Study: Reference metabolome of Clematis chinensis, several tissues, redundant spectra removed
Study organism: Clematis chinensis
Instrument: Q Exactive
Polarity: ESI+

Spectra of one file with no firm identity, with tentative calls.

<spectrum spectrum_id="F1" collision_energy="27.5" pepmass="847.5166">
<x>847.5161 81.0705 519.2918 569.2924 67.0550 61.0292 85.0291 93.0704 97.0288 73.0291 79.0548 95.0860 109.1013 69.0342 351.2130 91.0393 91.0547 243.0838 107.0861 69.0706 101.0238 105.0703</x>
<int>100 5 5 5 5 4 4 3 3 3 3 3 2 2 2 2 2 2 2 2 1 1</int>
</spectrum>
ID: Likely formula C45H76O13 ([M+Na]+, ion C45H76NaO13+).

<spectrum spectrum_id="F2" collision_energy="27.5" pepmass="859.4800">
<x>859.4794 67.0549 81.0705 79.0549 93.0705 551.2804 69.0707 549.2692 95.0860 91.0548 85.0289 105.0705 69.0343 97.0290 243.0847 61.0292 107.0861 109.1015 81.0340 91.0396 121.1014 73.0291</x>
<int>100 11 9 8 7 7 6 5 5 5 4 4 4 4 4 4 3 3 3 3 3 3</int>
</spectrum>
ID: Best ion formula, uncertain: C45H72NaO14+.

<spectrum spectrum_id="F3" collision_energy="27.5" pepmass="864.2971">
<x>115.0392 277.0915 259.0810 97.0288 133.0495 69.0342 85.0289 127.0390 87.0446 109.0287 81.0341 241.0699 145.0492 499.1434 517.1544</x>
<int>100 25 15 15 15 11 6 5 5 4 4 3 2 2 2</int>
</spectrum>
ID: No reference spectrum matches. No formula scored well. Low-mass fragments fit 127.0390 C6H7O3+, 115.0392 C5H7O3+, 97.0288 C5H5O2+, 87.0446 C4H7O2+, 85.0289 C4H5O2+, 69.0342 C4H5O+.

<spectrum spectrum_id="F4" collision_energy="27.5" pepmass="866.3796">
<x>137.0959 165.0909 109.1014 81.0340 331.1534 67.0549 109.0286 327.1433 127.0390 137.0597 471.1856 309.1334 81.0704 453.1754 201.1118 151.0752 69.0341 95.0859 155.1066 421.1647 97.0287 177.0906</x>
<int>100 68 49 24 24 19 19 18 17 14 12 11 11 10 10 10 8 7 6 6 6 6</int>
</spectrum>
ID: Likely formula C42H56O18 ([M+NH4]+, ion C42H60NO18+).

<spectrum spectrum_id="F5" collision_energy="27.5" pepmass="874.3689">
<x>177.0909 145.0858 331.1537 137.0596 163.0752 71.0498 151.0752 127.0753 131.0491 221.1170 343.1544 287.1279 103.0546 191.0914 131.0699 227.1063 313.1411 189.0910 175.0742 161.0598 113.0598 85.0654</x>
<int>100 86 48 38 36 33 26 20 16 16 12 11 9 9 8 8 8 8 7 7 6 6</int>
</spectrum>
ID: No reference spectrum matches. No formula scored well. Low-mass fragments fit 113.0598 C6H9O2+, 103.0546 C8H7+, 85.0654 C5H9O+, 71.0498 C4H7O+.

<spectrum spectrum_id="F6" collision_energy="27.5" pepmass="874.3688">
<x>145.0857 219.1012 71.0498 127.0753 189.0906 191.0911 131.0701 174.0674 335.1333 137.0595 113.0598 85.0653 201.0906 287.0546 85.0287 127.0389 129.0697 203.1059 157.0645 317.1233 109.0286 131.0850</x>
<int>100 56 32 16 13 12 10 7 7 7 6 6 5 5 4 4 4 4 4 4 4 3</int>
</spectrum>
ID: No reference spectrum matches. No formula scored well. Low-mass fragments fit 113.0598 C6H9O2+, 85.0653 C5H9O+, 71.0498 C4H7O+.

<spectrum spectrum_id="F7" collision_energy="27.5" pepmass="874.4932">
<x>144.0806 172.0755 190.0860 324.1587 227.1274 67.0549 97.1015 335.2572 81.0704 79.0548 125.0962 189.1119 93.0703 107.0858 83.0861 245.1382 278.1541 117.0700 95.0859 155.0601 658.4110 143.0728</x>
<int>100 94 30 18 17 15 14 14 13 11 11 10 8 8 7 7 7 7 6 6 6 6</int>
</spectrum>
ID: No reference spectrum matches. No formula scored well. Low-mass fragments fit 144.0806 C10H10N+, 125.0962 C8H13O+, 107.0858 C8H11+, 97.1015 C7H13+, 93.0703 C7H9+, 81.0704 C6H9+, 79.0548 C6H7+, 67.0549 C5H7+.

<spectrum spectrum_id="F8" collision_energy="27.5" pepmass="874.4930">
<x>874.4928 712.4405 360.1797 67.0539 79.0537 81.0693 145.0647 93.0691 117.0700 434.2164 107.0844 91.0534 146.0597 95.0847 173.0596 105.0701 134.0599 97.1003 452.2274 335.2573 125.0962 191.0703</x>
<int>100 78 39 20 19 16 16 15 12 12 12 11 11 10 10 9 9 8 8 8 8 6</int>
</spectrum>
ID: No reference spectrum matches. No formula scored well. Neutral losses: C6H10O5 to 712.4405. Low-mass fragments fit 125.0962 C8H13O+, 117.0700 C9H9+, 105.0701 C8H9+, 81.0693 C6H9+, 79.0537 C6H7+, 67.0539 C5H7+.

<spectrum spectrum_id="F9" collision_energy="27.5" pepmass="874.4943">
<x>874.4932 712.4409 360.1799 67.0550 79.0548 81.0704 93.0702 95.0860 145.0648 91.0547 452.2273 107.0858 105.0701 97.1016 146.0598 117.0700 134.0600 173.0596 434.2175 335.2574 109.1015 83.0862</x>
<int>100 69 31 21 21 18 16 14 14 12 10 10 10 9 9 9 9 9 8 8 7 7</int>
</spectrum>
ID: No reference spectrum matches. No formula scored well. Neutral losses: C6H10O5 to 712.4409. Low-mass fragments fit 107.0858 C8H11+, 105.0701 C8H9+, 95.0860 C7H11+, 93.0702 C7H9+, 91.0547 C7H7+, 81.0704 C6H9+, 79.0548 C6H7+, 67.0550 C5H7+. Possible markers: 91.0547 (benzyl or tropylium).

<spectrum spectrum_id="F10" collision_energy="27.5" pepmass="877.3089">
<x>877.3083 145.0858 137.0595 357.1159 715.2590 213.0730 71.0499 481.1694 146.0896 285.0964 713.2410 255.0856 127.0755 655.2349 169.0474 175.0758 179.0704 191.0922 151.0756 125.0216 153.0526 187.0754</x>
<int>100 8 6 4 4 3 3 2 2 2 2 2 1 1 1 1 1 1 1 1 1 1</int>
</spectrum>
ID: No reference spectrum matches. No formula scored well. Neutral losses: C6H10O5 to 715.2590. Low-mass fragments fit 127.0755 C7H11O2+, 71.0499 C4H7O+.

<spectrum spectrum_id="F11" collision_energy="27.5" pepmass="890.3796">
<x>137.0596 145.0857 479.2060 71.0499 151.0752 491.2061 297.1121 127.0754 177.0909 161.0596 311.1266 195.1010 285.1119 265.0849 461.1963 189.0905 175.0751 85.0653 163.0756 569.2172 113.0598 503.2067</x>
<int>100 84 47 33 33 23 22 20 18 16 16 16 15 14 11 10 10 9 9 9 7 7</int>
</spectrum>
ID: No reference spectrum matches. No formula scored well. Low-mass fragments fit 127.0754 C7H11O2+, 113.0598 C6H9O2+, 85.0653 C5H9O+, 71.0499 C4H7O+.

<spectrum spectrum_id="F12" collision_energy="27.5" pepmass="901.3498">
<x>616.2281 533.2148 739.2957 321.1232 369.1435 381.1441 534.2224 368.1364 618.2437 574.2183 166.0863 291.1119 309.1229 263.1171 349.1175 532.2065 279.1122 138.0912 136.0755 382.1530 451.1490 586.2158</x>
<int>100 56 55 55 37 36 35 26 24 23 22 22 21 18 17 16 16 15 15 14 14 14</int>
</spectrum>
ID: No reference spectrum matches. No formula scored well. Neutral losses: C6H10O5 to 739.2957.

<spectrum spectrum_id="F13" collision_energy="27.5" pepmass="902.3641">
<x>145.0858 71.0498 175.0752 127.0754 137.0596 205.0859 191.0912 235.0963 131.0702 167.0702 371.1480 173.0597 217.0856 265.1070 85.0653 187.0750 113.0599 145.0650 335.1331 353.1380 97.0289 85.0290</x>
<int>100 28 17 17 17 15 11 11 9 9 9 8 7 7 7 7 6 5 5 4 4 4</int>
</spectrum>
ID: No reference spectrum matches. No formula scored well. Low-mass fragments fit 127.0754 C7H11O2+, 113.0599 C6H9O2+, 85.0653 C5H9O+, 71.0498 C4H7O+.

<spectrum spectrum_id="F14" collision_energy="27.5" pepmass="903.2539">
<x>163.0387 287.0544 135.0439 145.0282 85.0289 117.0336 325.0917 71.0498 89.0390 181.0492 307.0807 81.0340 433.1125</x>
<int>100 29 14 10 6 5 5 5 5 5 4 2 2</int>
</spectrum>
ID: Tentatively CC1OC(Oc2cc(O)c3c(=O)c(OC4OC(COC(=O)C=Cc5ccc(O)c(O)c5)C(O)C(O)C4OC4OC(C)C(O)C(O)C4O)c(-c4ccc(O)cc4)oc3c2)C(O)C(O)C1O or a related isomer (C42H46O22, [M+H]+).
Possible structures for C42H46O22 [M+H]+ (probability): CC1OC(Oc2cc(O)c3c(=O)c(OC4OC(C)C(O)C(O)C4OC4OC(COC(=O)C=Cc5ccc(O)c(O)c5)C(O)C(O)C4O)c(-c4ccc(O)cc4)oc3c2)C(O)C(O)C1O (0.24); CC1OC(Oc2cc(O)c3c(=O)c(OC4OC(COC(=O)C=Cc5ccc(O)c(O)c5)C(O)C(O)C4OC4OC(C)C(O)C(O)C4O)c(-c4ccc(O)cc4)oc3c2)C(O)C(O)C1O (0.08); CC1OC(Oc2cc(O)c3c(=O)c(OC4OC(C)C(O)C(OC5OC(COC(=O)C=Cc6ccc(O)c(O)c6)C(O)C(O)C5O)C4O)c(-c4ccc(O)cc4)oc3c2)C(O)C(O)C1O (0.07); something else (0.61)

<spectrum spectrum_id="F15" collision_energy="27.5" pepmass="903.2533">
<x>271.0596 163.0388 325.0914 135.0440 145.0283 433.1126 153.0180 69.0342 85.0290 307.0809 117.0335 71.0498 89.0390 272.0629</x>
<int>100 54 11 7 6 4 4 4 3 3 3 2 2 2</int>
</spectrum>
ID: Best ion formula, uncertain: C42H47O22+.

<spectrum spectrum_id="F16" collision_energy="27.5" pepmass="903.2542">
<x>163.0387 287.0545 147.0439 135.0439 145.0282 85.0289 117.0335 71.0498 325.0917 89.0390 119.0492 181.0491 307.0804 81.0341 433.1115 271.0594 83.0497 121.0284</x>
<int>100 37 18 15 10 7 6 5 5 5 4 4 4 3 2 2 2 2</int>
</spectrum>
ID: Tentatively CC1OC(Oc2cc(O)c3c(=O)c(OC4OC(COC(=O)C=Cc5ccc(O)c(O)c5)C(O)C(O)C4OC4OC(C)C(O)C(O)C4O)c(-c4ccc(O)cc4)oc3c2)C(O)C(O)C1O or a related isomer (C42H46O22, [M+H]+). Likely class: Flavonoids.
Possible structures for C42H46O22 [M+H]+ (probability): CC1OC(Oc2cc(O)c3c(=O)c(OC4OC(C)C(O)C(O)C4OC4OC(COC(=O)C=Cc5ccc(O)c(O)c5)C(O)C(O)C4O)c(-c4ccc(O)cc4)oc3c2)C(O)C(O)C1O (0.24); CC1OC(Oc2cc(O)c3c(=O)c(OC4OC(COC(=O)C=Cc5ccc(O)c(O)c5)C(O)C(O)C4OC4OC(C)C(O)C(O)C4O)c(-c4ccc(O)cc4)oc3c2)C(O)C(O)C1O (0.08); CC1OC(Oc2cc(O)c3c(=O)c(OC4OC(C)C(O)C(OC5OC(COC(=O)C=Cc6ccc(O)c(O)c6)C(O)C(O)C5O)C4O)c(-c4ccc(O)cc4)oc3c2)C(O)C(O)C1O (0.07); something else (0.61)

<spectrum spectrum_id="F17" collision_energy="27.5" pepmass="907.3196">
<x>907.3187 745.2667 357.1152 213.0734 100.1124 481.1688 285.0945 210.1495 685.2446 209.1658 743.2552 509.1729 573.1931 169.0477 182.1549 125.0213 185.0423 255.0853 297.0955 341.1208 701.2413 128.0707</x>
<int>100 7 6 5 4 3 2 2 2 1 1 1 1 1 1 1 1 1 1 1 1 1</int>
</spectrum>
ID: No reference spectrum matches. No formula scored well. Neutral losses: C6H10O5 to 745.2667. Low-mass fragments fit 128.0707 C6H10NO2+, 100.1124 C6H14N+.

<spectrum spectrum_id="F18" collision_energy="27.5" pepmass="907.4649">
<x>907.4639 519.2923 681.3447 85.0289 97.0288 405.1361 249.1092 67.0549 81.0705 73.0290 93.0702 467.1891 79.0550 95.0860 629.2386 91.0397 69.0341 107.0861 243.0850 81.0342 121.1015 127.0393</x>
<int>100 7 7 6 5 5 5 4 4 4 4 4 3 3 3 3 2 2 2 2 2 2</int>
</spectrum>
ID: Likely formula C45H72O17 ([M+Na]+, ion C45H72NaO17+).

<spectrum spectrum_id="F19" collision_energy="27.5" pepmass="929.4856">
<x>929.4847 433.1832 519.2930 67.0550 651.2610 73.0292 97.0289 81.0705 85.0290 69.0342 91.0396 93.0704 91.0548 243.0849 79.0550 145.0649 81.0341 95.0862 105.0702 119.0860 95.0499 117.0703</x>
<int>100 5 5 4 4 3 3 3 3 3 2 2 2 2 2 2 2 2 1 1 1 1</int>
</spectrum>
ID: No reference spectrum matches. No formula scored well. Low-mass fragments fit 97.0289 C5H5O2+, 93.0704 C7H9+, 91.0396 C3H7O3+, 85.0290 C4H5O2+, 81.0705 C6H9+, 73.0292 C3H5O2+, 69.0342 C4H5O+, 67.0550 C5H7+.

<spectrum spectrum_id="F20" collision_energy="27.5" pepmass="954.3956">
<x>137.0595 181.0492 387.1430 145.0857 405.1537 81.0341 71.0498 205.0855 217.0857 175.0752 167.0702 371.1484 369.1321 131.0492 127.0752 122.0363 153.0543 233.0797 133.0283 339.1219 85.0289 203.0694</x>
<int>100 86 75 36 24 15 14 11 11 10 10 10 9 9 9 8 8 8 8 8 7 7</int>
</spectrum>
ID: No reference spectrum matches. No formula scored well. Low-mass fragments fit 85.0289 C4H5O2+, 81.0341 C5H5O+, 71.0498 C4H7O+.

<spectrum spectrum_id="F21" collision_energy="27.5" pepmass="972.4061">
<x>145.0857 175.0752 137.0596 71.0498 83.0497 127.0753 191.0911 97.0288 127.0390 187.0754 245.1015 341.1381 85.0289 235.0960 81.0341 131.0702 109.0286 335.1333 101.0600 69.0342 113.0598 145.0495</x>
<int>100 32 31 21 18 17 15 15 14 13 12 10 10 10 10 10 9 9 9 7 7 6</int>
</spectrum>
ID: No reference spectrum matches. No formula scored well. Low-mass fragments fit 127.0390 C6H7O3+, 109.0286 C6H5O2+, 101.0600 C5H9O2+, 97.0288 C5H5O2+, 85.0289 C4H5O2+, 83.0497 C5H7O+, 81.0341 C5H5O+, 71.0498 C4H7O+.
